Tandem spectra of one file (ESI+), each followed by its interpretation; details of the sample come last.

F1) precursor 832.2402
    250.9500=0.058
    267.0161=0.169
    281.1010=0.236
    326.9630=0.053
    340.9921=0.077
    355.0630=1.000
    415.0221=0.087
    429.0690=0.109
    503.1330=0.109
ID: Likely siloxane background ion. This scan alone may not settle the call. Eluted at 16.5 min.

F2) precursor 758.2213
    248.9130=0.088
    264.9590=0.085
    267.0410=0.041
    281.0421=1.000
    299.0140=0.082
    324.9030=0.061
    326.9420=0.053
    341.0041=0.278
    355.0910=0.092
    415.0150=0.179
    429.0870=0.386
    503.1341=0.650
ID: Likely siloxane background ion. This scan alone may not settle the call. Eluted at 16.8 min.

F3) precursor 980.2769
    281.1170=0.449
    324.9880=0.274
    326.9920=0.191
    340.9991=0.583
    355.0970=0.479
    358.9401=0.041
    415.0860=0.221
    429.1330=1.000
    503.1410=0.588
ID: Likely siloxane background ion. This scan alone may not settle the call. Eluted at 16.5 min.

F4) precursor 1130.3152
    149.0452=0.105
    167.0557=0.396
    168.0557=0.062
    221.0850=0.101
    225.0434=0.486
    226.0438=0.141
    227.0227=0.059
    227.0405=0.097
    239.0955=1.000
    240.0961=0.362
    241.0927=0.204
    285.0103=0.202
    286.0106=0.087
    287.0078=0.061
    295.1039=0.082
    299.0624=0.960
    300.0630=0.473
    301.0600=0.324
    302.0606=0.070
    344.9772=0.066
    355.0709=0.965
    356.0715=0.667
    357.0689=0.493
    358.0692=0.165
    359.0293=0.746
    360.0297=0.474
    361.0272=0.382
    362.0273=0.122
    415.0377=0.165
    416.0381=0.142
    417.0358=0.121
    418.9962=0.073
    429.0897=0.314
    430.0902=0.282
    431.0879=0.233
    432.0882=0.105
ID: Likely siloxane background ion. Eluted at 16.6 min.

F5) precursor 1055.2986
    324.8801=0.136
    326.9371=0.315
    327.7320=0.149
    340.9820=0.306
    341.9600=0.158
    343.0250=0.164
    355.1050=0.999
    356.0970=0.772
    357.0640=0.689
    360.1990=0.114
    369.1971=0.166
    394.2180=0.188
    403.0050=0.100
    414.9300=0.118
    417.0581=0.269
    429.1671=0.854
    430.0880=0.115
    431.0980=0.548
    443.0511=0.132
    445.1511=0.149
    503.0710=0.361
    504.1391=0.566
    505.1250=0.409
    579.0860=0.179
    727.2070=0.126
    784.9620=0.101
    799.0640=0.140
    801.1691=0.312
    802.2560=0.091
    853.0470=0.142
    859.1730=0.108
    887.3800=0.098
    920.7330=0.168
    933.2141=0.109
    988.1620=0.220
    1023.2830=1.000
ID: Likely siloxane background ion. This scan alone may not settle the call. Eluted at 16.4 min.

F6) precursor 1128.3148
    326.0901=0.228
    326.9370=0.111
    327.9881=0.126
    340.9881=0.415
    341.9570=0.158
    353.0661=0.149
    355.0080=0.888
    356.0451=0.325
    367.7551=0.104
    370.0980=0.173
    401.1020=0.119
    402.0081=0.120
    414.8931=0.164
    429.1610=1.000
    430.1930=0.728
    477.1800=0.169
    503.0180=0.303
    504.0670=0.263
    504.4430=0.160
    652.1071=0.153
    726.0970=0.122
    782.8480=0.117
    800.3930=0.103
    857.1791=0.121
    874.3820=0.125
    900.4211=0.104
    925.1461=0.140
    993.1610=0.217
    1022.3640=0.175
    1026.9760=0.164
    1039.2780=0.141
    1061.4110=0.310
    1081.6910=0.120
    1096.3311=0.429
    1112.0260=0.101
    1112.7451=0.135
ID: Likely siloxane background ion. This scan alone may not settle the call. Eluted at 16.4 min.

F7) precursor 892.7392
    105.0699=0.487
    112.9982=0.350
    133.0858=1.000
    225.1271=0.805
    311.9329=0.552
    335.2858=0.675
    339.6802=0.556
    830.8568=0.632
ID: Tentative composition C57H98NO6+. Eluted at 16.4 min.

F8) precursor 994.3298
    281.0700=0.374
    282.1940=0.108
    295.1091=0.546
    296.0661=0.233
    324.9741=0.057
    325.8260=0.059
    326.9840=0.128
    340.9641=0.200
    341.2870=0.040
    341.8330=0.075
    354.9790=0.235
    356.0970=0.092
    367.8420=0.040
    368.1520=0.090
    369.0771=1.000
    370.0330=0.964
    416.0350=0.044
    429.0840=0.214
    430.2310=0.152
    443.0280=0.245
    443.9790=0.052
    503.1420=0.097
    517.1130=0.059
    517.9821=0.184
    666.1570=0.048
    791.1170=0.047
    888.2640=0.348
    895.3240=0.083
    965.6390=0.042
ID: Likely siloxane background ion. This scan alone may not settle the call. Eluted at 16.5 min.

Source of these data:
Organism or sample type: Komagataella phaffii
MS platform: Orbitrap ID-X
Sample: material: yeast cells; method: reverse phase, positive mode, MSn (MS3) on Orbitrap ID-X
Title: Komagataella phaffii lipids RP IDX
